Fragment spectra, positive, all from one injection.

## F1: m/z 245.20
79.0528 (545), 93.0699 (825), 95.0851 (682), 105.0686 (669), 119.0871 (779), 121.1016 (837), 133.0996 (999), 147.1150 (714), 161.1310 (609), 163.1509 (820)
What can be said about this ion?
Reads as inorganic or metal-containing ion. A better scan would help confirm this. Elutes at 18.2 min.

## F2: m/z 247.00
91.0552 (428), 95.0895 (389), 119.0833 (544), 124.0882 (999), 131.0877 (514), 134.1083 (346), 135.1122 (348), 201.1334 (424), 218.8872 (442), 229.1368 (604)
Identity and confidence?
Reads as inorganic or metal-containing ion. A better scan would help confirm this. Elutes at 18.2 min.

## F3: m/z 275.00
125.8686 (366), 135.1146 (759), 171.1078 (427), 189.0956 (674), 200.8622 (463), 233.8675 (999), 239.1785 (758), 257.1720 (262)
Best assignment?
Reads as inorganic or metal-containing ion. A better scan would help confirm this. Elutes at 18.2 min.

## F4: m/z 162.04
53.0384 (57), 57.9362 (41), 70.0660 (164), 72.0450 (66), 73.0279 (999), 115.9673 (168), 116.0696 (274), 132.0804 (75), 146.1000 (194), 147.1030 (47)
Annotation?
Small ions: 73.0279 C3H5O2+. Formula: undetermined. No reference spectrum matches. Elutes at 18.2 min.

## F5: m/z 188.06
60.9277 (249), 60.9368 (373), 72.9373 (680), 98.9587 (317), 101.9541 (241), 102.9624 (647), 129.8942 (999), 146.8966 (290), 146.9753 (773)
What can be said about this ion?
Reads as inorganic or metal-containing ion. A better scan would help confirm this. Elutes at 18.2 min.

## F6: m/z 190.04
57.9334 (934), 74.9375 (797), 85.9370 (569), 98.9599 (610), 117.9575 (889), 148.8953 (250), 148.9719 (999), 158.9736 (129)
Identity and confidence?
Reads as inorganic or metal-containing ion. Elutes at 18.2 min.

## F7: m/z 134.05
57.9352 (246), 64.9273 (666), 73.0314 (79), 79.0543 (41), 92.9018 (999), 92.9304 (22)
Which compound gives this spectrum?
Reads as inorganic or metal-containing ion. Elutes at 18.2 min.

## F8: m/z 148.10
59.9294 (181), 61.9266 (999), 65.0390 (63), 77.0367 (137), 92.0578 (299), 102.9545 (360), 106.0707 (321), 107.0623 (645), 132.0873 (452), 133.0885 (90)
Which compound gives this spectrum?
Reads as inorganic or metal-containing ion. A better scan would help confirm this. Elutes at 18.2 min.

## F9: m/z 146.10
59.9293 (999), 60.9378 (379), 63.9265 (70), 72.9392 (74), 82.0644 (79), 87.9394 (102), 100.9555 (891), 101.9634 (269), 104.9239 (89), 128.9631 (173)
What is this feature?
Reads as inorganic or metal-containing ion. Elutes at 18.2 min.

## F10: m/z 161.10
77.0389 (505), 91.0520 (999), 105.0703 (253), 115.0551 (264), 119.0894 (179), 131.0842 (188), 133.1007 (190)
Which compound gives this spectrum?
Formula: undetermined. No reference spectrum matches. Elutes at 18.2 min.

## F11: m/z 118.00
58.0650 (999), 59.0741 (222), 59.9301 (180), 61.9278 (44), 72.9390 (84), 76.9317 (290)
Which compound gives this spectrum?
Reads as inorganic or metal-containing ion. A better scan would help confirm this. Elutes at 18.2 min.

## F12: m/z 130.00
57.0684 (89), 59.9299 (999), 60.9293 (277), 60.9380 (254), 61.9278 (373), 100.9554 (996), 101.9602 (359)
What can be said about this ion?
Reads as inorganic or metal-containing ion. Elutes at 18.2 min.

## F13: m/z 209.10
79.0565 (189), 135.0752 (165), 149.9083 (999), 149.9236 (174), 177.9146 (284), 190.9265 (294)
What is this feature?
Reads as inorganic or metal-containing ion. A better scan would help confirm this. Elutes at 18.3 min.

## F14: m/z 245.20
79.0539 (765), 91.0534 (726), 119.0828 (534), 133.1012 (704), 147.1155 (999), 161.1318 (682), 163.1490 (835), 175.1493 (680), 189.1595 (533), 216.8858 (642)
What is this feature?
Reads as inorganic or metal-containing ion. A better scan would help confirm this. Elutes at 18.3 min.

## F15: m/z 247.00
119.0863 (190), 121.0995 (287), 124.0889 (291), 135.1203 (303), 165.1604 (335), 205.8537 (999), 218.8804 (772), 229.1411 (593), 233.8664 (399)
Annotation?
Reads as inorganic or metal-containing ion. A better scan would help confirm this. Elutes at 18.3 min.

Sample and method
Sample origin: Mus musculus
Mass spectrometer: ABI Sciex 5600 TripleTOF
Treatment: none (chow diet)
Genotype: wild type
Material: serum
Sample: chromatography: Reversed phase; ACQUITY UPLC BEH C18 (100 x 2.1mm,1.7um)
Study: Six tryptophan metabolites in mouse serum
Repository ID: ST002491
